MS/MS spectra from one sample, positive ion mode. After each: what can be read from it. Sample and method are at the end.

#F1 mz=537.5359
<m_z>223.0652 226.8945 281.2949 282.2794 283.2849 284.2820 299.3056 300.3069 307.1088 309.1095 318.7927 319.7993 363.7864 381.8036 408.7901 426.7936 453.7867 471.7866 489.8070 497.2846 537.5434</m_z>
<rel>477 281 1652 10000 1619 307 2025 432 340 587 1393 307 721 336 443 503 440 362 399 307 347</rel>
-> [M+H]+ of C34H68N2O2; a weak lead is N-[2-(hexadecanoylamino)ethyl]hexadecanamide, CCCCCCCCCCCCCCCC(=O)NCCNC(=O)CCCCCCCCCCCCCCC or something close to it. RT = 10.4 min.
Peak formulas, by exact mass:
  537.5434 precursor
  299.3056 C18H39N2O+
  282.2794 C18H36NO+
  281.2949 C18H37N2+
Ranked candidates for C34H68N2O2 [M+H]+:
  N-[2-(hexadecanoylamino)ethyl]hexadecanamide, CCCCCCCCCCCCCCCC(=O)NCCNC(=O)CCCCCCCCCCCCCCC, p=64%
  not listed, p=36%

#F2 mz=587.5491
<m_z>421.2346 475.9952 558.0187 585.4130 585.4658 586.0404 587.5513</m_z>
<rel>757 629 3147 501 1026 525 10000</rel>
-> The ion is C36H72N2NaO2+. This ion alone may not settle the call. RT = 10.5 min

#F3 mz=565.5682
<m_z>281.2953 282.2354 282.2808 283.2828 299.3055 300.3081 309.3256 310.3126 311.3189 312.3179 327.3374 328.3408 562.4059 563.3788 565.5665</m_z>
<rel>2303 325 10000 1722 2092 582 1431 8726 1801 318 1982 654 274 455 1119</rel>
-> [M+H]+ of C36H72N2O2; probably N-[2-(hexadecanoylamino)ethyl]octadecanamide, CCCCCCCCCCCCCCCCCC(=O)NCCNC(=O)CCCCCCCCCCCCCCC or a near isomer. RT = 10.5 min.
Peak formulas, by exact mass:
  565.5665 precursor
  327.3374 C20H43N2O+
  310.3126 C20H40NO+
  299.3055 C18H39N2O+
  282.2808 C18H36NO+
  281.2953 C18H37N2+
Ranked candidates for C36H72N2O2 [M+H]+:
  N-[2-(hexadecanoylamino)ethyl]octadecanamide, CCCCCCCCCCCCCCCCCC(=O)NCCNC(=O)CCCCCCCCCCCCCCC, p=73%
  not listed, p=27%

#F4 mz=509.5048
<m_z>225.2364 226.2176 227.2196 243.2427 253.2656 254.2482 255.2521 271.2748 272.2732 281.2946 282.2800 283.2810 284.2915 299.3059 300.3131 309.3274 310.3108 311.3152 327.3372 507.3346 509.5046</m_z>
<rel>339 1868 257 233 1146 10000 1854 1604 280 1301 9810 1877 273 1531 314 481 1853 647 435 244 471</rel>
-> [M+H]+ of C32H64N2O2; a weak lead is N-[2-(tetradecanoylamino)ethyl]hexadecanamide, CCCCCCCCCCCCCCCC(=O)NCCNC(=O)CCCCCCCCCCCCC or something close to it. RT = 10.7 min.
Peak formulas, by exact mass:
  509.5046 precursor
  327.3372 C20H43N2O+
  310.3108 C20H40NO+
  309.3274 C20H41N2+
  299.3059 C18H39N2O+
  282.2800 C18H36NO+
  271.2748 C16H35N2O+
  254.2482 C16H32NO+
  253.2656 C16H33N2+
  226.2176 C14H28NO+
Ranked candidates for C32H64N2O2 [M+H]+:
  N-[2-(tetradecanoylamino)ethyl]hexadecanamide, CCCCCCCCCCCCCCCC(=O)NCCNC(=O)CCCCCCCCCCCCC, p=50%
  not listed, p=50%

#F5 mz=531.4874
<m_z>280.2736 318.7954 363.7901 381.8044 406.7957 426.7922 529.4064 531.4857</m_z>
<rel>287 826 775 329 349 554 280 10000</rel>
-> The ion is C32H64N2NaO2+. This ion alone may not settle the call. RT = 10.7 min

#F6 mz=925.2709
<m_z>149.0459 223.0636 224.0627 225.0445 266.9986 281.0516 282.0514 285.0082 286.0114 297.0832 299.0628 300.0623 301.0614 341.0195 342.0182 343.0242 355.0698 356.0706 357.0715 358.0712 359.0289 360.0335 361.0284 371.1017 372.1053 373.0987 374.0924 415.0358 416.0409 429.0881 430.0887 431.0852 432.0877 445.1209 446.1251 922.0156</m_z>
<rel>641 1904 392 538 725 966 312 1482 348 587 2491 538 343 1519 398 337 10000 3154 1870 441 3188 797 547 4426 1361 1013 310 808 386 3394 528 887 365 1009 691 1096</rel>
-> Likely siloxane background ion. RT = 10.9 min

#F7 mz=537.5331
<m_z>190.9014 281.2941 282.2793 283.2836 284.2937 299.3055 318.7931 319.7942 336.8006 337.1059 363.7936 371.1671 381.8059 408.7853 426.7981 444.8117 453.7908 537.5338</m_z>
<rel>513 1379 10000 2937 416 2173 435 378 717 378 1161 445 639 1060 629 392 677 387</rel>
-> [M+H]+ of C34H68N2O2; a weak lead is N-[2-(hexadecanoylamino)ethyl]hexadecanamide, CCCCCCCCCCCCCCCC(=O)NCCNC(=O)CCCCCCCCCCCCCCC or something close to it. Likely class: Fatty Acyls. RT = 11.0 min.
Peak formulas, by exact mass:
  537.5338 precursor
  299.3055 C18H39N2O+
  282.2793 C18H36NO+
Ranked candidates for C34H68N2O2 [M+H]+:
  N-[2-(hexadecanoylamino)ethyl]hexadecanamide, CCCCCCCCCCCCCCCC(=O)NCCNC(=O)CCCCCCCCCCCCCCC, p=65%
  not listed, p=35%

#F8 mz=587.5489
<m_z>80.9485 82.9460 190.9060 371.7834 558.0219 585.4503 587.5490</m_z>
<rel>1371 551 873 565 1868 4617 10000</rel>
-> Likely inorganic or metal-containing ion. A better scan would help confirm this. RT = 11.0 min

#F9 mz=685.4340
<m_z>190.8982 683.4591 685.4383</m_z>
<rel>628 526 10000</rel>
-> Tentative composition C42H63NaO4P+. This ion alone may not settle the call. RT = 11.3 min

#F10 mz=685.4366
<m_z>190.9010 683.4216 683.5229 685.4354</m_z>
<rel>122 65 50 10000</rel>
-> The ion is C42H63NaO4P+. This ion alone may not settle the call. RT = 11.3 min

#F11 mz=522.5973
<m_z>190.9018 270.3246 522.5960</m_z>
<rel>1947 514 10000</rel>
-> The ion is C36H76N+. A better scan would help confirm this. RT = 11.3 min

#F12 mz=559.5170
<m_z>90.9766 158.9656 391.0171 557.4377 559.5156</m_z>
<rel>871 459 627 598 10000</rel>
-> Likely inorganic or metal-containing ion. A better scan would help confirm this. RT = 11.4 min

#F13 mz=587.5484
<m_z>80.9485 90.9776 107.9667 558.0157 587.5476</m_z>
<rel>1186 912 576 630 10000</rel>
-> Likely inorganic or metal-containing ion. RT = 11.4 min

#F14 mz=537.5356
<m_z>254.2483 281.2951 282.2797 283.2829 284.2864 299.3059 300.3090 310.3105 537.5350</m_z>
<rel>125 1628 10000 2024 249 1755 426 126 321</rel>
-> [M+H]+ of C34H68N2O2; a weak lead is N-[2-(hexadecanoylamino)ethyl]hexadecanamide, CCCCCCCCCCCCCCCC(=O)NCCNC(=O)CCCCCCCCCCCCCCC or something close to it. RT = 11.5 min.
Peak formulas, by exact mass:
  537.5350 precursor
  299.3059 C18H39N2O+
  282.2797 C18H36NO+
  281.2951 C18H37N2+
Ranked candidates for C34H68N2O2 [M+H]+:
  N-[2-(hexadecanoylamino)ethyl]hexadecanamide, CCCCCCCCCCCCCCCC(=O)NCCNC(=O)CCCCCCCCCCCCCCC, p=68%
  not listed, p=32%

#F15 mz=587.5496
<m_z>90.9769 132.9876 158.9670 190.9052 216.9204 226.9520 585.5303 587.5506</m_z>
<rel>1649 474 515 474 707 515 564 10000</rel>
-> Likely inorganic or metal-containing ion. RT = 11.9 min

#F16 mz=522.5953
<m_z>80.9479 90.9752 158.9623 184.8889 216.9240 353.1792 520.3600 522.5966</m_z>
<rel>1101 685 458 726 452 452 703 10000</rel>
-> Likely inorganic or metal-containing ion. RT = 12.0 min

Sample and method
Source: Acinonyx jubatus
Mass spectrometer: maXis
Method: C18 UHPLC, maXis Q-TOF, positive mode
Extract: 50% methanol
Treatment: diet transition phase 1
Material: feces
Data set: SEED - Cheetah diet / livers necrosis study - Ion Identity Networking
